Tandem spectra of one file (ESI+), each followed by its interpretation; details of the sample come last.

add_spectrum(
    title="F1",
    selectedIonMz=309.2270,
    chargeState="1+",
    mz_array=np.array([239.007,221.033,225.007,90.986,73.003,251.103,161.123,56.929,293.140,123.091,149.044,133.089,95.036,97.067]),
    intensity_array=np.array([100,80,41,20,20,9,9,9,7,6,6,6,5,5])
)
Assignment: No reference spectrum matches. No formula scored well. Retention time: 11.4 min.

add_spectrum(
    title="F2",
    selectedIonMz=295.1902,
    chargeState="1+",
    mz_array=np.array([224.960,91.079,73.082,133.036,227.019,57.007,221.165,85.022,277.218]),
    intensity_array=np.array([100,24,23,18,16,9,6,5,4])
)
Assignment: Reads as siloxane background ion. A better scan would help confirm this. (p = 0.93). Retention time: 11.4 min.

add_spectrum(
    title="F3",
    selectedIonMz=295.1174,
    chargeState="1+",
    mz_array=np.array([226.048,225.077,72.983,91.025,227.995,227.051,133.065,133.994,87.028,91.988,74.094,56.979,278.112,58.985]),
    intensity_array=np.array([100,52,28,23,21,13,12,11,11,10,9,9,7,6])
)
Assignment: Reads as siloxane background ion. A better scan would help confirm this. (p = 0.93). Retention time: 11.4 min.

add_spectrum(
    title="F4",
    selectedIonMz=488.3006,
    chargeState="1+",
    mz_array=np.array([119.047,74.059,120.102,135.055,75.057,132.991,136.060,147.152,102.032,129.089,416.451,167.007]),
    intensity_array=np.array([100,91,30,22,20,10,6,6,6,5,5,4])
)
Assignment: Tentative composition C28H42NO6+. A better scan would help confirm this. Some main peaks are unassigned, so the spectrum may be mixed. Retention time: 11.4 min.

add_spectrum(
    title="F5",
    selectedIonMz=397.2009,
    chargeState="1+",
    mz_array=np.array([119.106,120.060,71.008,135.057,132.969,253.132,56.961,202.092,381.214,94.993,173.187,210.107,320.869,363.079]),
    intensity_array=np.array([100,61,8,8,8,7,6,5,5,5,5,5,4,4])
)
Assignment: The ion is C24H29O5+. A better scan would help confirm this. (p = 0.90). Retention time: 11.4 min.
Peaks: 119.106 C6H15O2+
Chance of each structure for C24H30O6 [M+H-H2O]+: Dimethyldibenzylidene sorbitol, Cc1ccc(C2OC3COC(c4ccc(C)c(C)c4)OC3C(C(O)CO)O2)cc1C: 0.10; something else: 0.90

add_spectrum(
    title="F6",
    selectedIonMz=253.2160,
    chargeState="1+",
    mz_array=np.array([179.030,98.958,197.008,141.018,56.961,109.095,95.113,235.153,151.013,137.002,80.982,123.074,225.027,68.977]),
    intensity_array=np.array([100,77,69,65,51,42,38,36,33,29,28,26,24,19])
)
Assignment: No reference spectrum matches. No formula scored well. Retention time: 11.4 min.

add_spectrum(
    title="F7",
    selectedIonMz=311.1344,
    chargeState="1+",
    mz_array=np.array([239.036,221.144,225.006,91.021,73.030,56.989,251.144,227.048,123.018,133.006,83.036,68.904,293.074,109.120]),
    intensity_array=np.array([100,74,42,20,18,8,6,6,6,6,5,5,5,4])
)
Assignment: Reads as siloxane background ion. A better scan would help confirm this. (p = 0.93). Retention time: 11.4 min.

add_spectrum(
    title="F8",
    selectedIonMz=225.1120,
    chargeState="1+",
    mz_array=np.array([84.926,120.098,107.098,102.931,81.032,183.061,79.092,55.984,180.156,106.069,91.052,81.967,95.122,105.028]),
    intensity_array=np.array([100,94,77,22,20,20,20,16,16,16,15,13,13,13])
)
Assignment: The ion is C12H17O4+. A better scan would help confirm this. Some main peaks are unassigned, so the spectrum may be mixed. Retention time: 11.4 min.

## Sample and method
Source: Homo sapiens
MS platform: Orbitrap Eclipse
This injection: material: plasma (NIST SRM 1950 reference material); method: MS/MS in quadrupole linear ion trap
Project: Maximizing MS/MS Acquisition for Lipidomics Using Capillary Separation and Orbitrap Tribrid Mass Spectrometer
Tags: lipidomics, nanoLC, tribrid instrument
